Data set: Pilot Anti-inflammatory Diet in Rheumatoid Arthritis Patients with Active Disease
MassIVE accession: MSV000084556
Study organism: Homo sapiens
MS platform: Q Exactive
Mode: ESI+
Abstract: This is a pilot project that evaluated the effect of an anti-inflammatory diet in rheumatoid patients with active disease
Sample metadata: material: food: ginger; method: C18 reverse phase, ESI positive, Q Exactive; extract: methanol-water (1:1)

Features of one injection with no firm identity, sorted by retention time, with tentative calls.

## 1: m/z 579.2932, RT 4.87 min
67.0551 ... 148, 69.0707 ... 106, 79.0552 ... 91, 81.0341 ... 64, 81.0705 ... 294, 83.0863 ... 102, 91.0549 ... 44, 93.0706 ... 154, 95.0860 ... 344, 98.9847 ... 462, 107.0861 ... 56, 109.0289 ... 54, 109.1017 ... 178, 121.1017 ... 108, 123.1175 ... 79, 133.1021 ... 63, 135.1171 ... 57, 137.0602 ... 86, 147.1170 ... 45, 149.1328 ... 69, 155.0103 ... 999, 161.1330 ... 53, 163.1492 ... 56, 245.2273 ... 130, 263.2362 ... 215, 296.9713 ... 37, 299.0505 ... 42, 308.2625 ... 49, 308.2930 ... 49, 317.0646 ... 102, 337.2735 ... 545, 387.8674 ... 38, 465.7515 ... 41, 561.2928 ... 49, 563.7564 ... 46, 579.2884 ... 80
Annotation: Tentative composition C27H48O11P+. Likely class: Glycerophospholipids. (p = 0.81).
Assigned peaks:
- 67.0551 = C5H7+
- 69.0707 = C5H9+
- 79.0552 = C6H7+
- 81.0341 = C5H5O+
- 81.0705 = C6H9+
- 83.0863 = C6H11+
- 91.0549 = C7H7+
- 93.0706 = C7H9+
- 95.0860 = C7H11+
- 98.9847 = H4O4P+
- 107.0861 = C8H11+
- 109.0289 = C6H5O2+
- 109.1017 = C8H13+
- 121.1017 = C9H13+
- 123.1175 = C9H15+
- 133.1021 = C10H13+
- 135.1171 = C10H15+
- 147.1170 = C11H15+
- 149.1328 = C11H17+
- 155.0103 = C3H8O5P+
- 161.1330 = C12H17+
- 163.1492 = C12H19+
- 245.2273 = C18H29+
- 317.0646 = C9H18O10P+
- 337.2735 = C21H37O3+
- 579.2884 = precursor

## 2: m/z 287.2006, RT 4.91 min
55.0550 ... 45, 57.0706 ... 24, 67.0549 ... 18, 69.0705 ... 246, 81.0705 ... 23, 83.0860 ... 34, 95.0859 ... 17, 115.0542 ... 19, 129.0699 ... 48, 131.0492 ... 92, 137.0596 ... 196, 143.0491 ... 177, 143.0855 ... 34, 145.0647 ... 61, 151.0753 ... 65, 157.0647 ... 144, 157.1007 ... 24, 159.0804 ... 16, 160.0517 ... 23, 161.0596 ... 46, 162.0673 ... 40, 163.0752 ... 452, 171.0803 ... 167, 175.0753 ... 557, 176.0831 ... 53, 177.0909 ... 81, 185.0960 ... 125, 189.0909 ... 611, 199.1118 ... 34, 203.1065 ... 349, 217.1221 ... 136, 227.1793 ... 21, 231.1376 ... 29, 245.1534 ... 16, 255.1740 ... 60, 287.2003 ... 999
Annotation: [M+H-H2O]+ of C19H28O3, probably [8]-Shogaol, CCCCCCCC=CC(=O)CCc1ccc(O)c(OC)c1. (p = 0.70).
Possible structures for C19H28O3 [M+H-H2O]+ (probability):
- 0.70 [8]-Shogaol, CCCCCCCC=CC(=O)CCc1ccc(O)c(OC)c1
- 0.03 1-(4-hydroxy-3-methoxyphenyl)dodec-2-en-4-one, CCCCCCCCC(=O)C=CCc1ccc(O)c(OC)c1
- 0.27 not listed
Assigned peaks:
- 55.0550 = C4H7+
- 69.0705 = C5H9+
- 83.0860 = C6H11+
- 129.0699 = C10H9+
- 131.0492 = C9H7O+
- 143.0491 = C10H7O+
- 143.0855 = C11H11+
- 145.0647 = C10H9O+
- 151.0753 = C9H11O2+ from *CCc1ccc(O)c(OC)c1
- 157.0647 = C11H9O+
- 161.0596 = C10H9O2+
- 163.0752 = C10H11O2+
- 171.0803 = C12H11O+
- 175.0753 = C11H11O2+
- 177.0909 = C11H13O2+
- 185.0960 = C13H13O+
- 189.0909 = C12H13O2+ (C7H14 lost)
- 199.1118 = C14H15O+ (C5H12O lost)
- 203.1065 = C13H15O2+ (C6H12 lost)
- 217.1221 = C14H17O2+ (C5H10 lost)
- 231.1376 = C15H19O2+ (C4H8 lost)
- 255.1740 = C18H23O+ (CH4O lost)
- 287.2003 = precursor

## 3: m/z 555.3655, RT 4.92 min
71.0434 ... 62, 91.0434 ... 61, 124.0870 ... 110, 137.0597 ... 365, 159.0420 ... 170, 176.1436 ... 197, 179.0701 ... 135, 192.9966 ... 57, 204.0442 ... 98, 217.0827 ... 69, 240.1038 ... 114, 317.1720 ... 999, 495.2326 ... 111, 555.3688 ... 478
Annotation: Tentative composition C32H52NaO6+. Another ion of the same compound would help confirm this. (p = 0.65).
Assigned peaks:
- 159.0420 = C8H8NaO2+
- 179.0701 = C10H11O3+
- 317.1720 = C17H26NaO4+
- 555.3688 = precursor
